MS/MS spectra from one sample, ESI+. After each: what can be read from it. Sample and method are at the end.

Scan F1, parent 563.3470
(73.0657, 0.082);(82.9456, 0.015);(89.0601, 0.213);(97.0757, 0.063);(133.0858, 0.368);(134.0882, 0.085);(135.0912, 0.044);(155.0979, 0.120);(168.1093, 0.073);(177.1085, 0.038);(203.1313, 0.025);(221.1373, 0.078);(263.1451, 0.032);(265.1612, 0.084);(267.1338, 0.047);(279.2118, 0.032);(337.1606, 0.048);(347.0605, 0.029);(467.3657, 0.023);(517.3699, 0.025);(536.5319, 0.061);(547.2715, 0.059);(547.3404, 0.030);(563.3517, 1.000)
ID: Low-mass fragments fit 135.0912 C8H11N2+, 97.0757 C5H9N2+, 89.0601 C4H9O2+. Commonly read as 89.0601 (polyethylene glycol unit), though other structures fit. Retention 731 s.

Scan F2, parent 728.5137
(90.0610, 0.021);(171.1384, 1.000) [C10H19O2+];(172.1431, 0.112);(173.1439, 0.041);(177.1103, 0.029);(216.1669, 0.032);(445.7599, 0.035);(531.8324, 0.050);(707.9119, 0.025);(728.5165, 0.685) [precursor]
ID: Tentative composition C36H74NO13+. This scan alone may not settle the call. (p = 0.70). Retention 720 s.
Candidates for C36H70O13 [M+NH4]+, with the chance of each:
  CCCCC(CC)C(=O)OCCOCCOCCOCCOCCOCCOCCOCCOCCOCCOC(=O)C(CC)CCCC 0.20
  other 0.80

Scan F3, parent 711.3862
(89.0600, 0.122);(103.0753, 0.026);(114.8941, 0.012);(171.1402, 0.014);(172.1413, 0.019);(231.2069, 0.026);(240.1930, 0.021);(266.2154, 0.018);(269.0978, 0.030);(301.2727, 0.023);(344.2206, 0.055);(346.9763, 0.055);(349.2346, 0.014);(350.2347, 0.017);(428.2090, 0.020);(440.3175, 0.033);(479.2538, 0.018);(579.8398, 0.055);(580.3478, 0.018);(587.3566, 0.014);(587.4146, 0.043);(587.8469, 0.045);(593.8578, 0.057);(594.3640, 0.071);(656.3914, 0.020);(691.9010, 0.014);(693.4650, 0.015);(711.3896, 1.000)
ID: Low-mass fragments fit 103.0753 C5H11O2+, 89.0600 C4H9O2+. Commonly read as 89.0600 (polyethylene glycol unit), though other structures fit. Retention 722 s.

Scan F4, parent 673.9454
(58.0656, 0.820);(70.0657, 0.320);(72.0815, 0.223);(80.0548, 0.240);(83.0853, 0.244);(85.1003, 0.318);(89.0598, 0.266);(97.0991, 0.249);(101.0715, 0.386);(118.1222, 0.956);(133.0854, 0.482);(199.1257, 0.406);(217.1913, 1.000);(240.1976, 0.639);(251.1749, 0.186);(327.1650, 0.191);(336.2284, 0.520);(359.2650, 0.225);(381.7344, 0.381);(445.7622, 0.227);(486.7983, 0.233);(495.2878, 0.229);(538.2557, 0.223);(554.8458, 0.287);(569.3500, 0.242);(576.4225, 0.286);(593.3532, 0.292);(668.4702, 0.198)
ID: Low-mass fragments fit 118.1222 C6H16NO+, 101.0715 C4H9N2O+, 89.0598 C4H9O2+, 83.0853 C6H11+, 72.0815 C4H10N+, 70.0657 C4H8N+, 58.0656 C3H8N+. Commonly read as 89.0598 (polyethylene glycol unit), 70.0657 (proline immonium), though other structures fit. Retention 745 s.

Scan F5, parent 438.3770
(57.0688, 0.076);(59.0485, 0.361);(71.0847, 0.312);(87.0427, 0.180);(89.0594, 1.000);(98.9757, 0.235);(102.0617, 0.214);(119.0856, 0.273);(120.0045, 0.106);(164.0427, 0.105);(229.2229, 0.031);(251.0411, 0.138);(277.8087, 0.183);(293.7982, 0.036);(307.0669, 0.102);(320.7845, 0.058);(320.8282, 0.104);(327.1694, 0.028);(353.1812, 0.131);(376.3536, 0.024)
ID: Low-mass fragments fit 119.0856 C9H11+, 89.0594 C4H9O2+. Commonly read as 89.0594 (polyethylene glycol unit), though other structures fit. Retention 701 s.

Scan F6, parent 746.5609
(87.0439, 0.107) [C4H7O2+];(89.0600, 1.000) [C4H9O2+];(90.0632, 0.141);(90.9757, 0.205);(113.1343, 0.060);(114.0636, 0.074);(117.0921, 0.167) [C6H13O2+];(133.0856, 0.488) [C6H13O3+];(135.1010, 0.069) [C6H15O3+];(205.1941, 0.188);(219.1207, 0.040);(223.1509, 0.032);(287.0814, 0.046);(403.2700, 0.163) [C21H39O7+];(525.8129, 0.020);(544.3625, 0.086);(567.3023, 0.055);(584.2323, 0.052);(633.2714, 0.033);(705.4017, 0.061);(706.3342, 0.054);(716.4265, 0.048)
ID: Likely formula C37H76O13 ([M+NH4]+, ion C37H80NO13+). (p = 0.75). Retention 673 s.
Candidates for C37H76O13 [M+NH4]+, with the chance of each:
  CCCCCCCCCCCCCOCCOCCOCCOCCOCCOCCOCCOCCOCCOCCOCCOCCO 0.30
  CC(C)CCCCCCCCCCOCCOCCOCCOCCOCCOCCOCCOCCOCCOCCOCCOCCO 0.03
  other 0.67

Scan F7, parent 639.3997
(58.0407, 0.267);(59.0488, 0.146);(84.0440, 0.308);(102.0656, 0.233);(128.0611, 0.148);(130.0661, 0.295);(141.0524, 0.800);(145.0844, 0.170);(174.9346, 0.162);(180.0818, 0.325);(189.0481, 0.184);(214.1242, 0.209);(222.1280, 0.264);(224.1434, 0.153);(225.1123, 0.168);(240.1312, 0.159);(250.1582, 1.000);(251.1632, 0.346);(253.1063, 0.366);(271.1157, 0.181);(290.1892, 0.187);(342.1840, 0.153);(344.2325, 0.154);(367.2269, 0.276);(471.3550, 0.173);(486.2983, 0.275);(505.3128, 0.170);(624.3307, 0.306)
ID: Low-mass fragments fit 84.0440 C4H6NO+, 59.0488 C3H7O+. Commonly read as 84.0440 (glutamate or glutamine fragment), though other structures fit. Retention 673 s.

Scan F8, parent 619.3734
(85.1024, 0.273);(89.0601, 0.109);(113.0964, 0.136) [C7H13O+];(133.0863, 0.408);(158.9600, 0.082);(174.1289, 0.213) [C12H16N+];(199.1327, 0.116) [C11H19O3+];(212.1412, 0.117);(248.1412, 0.167) [C15H20O3+•];(250.1579, 0.308);(251.1649, 0.269) [C15H23O3+];(264.1733, 0.102) [C16H24O3+•];(371.0860, 0.116);(413.2336, 0.112) [C25H33O5+];(466.2782, 0.101);(484.2845, 0.509) [C32H38NO3+ loss of C5H13NO3];(498.2965, 0.102) [C30H42O6+•];(502.2902, 0.176);(504.3012, 0.114);(535.3005, 0.188);(552.7358, 0.114);(584.3354, 0.704) [C37H46NO5+ loss of H2O + NH3];(585.3405, 0.419);(602.3514, 1.000);(603.3579, 0.651) [C37H49NO6+•];(604.3540, 0.102);(605.3536, 0.097);(612.9280, 0.111)
ID: Tentative composition C37H51N2O6+. (p = 0.57). Retention 768 s.

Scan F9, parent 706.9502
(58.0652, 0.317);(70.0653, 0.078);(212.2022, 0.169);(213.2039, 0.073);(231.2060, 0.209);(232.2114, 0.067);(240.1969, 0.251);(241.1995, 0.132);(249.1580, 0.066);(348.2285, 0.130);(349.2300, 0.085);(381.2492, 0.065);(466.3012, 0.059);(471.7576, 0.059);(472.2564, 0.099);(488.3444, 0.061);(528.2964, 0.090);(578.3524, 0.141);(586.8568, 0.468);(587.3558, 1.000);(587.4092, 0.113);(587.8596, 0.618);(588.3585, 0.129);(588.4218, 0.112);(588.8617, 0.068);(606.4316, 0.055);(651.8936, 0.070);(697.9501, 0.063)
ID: Low-mass fragments fit 70.0653 C4H8N+, 58.0652 C3H8N+. Retention 692 s.

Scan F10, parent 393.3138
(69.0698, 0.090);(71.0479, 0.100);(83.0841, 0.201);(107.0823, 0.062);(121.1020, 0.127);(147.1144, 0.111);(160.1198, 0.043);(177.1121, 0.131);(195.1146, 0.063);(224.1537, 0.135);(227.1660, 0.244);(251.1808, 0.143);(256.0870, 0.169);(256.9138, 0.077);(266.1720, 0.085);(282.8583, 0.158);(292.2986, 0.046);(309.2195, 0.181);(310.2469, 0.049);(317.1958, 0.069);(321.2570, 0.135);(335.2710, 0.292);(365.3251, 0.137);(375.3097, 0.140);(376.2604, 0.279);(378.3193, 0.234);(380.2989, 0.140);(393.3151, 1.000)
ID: Tentative composition C28H41O+. This ion alone may not settle the call. Retention 763 s.

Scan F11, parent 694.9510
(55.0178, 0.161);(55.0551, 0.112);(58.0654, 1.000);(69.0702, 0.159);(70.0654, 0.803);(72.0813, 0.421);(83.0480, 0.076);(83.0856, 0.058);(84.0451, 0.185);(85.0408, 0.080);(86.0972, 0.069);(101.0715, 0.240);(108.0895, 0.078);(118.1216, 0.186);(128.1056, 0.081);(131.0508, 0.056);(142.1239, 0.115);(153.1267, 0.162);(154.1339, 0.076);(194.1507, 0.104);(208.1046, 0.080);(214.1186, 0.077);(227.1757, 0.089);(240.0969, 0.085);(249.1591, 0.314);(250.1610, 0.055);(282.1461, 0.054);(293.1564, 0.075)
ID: Low-mass fragments fit 154.1339 C8H16N3+, 101.0715 C4H9N2O+, 86.0972 C5H12N+, 84.0451 C4H6NO+, 83.0856 C6H11+, 72.0813 C4H10N+, 70.0654 C4H8N+, 69.0702 C5H9+, 58.0654 C3H8N+, 55.0178 C3H3O+. Commonly read as 84.0451 (glutamate or glutamine fragment), 70.0654 (proline immonium), though other structures fit. Retention 669 s.

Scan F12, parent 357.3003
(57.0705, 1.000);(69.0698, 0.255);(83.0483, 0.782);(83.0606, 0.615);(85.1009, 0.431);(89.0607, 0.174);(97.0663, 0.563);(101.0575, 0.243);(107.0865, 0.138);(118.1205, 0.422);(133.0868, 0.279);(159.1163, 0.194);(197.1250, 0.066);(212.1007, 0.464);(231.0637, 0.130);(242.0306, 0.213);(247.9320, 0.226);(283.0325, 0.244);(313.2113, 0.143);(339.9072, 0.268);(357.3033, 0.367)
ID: Low-mass fragments fit 133.0868 C6H13O3+, 85.1009 C6H13+, 83.0606 C4H7N2+, 69.0698 C5H9+, 57.0705 C4H9+. Commonly read as 133.0868 (polyethylene glycol unit), though other structures fit. Retention 721 s.

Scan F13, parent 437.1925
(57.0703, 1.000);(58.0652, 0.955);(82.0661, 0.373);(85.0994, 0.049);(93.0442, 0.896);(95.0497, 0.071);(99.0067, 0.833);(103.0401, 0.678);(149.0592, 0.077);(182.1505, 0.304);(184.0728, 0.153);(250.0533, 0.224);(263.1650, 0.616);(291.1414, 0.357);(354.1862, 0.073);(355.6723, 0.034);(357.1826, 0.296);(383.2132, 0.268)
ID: Composition C24H30NaO6+; not identified further. This ion alone may not settle the call. Retention 674 s.

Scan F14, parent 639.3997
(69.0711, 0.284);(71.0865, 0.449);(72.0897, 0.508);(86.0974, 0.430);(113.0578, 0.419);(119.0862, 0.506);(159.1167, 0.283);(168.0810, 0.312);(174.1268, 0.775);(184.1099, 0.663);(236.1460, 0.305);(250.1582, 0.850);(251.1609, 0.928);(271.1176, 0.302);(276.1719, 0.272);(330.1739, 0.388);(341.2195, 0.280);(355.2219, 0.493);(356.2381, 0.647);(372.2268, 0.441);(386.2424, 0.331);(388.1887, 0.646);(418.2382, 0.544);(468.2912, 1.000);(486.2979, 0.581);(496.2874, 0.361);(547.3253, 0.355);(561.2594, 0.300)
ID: Low-mass fragments fit 159.1167 C12H15+, 119.0862 C9H11+. Retention 698 s.

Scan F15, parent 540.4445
(57.0704, 0.304) [C4H9+];(58.0727, 0.137);(71.0858, 0.452) [C5H11+];(72.0797, 0.112);(85.1001, 0.102);(89.0598, 1.000);(90.0621, 0.106);(99.1171, 0.181) [C7H15+];(124.1200, 0.140);(133.0855, 0.416);(134.0897, 0.364);(198.2279, 0.133);(217.1920, 0.095);(240.1187, 0.110);(285.2822, 0.166);(296.1977, 0.111) [C17H28O4+•];(326.1959, 0.316);(327.2017, 0.154);(327.2330, 0.098);(369.7087, 0.094);(432.7467, 0.118);(436.3668, 0.095);(444.1911, 0.148);(480.3978, 0.207);(492.5179, 0.121);(523.4174, 0.187);(524.4261, 0.146);(540.4384, 0.107)
ID: Likely formula C28H58O8 ([M+NH4]+, ion C28H62NO8+). Class: Organooxygen compounds. (p = 0.74). Retention 780 s.
Candidates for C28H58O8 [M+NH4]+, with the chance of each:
  CCCCCCCCCCCCCCOCCOCCOCCOCCOCCOCCOCCO 0.45
  CCCCCCCCCCOCCOCCOCCOCCOCCOCCOCCOCCCC 0.08
  CCCCCCCCOCCOCCOCCOCCOCCOCCOCCOCCCCCC 0.04
  CCCCCCCOCCOCCOCCOCCOCCOCCOCCOCCCCCCC 0.04
  other 0.39

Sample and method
Species: Tolypocladium inflatum
Mass spectrometer: 6545 Q-TOF LC/MS
Preparation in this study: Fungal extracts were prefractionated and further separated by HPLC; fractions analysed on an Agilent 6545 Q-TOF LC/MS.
Study: Dataset Creation from GNPS Molcular Networking
Tags: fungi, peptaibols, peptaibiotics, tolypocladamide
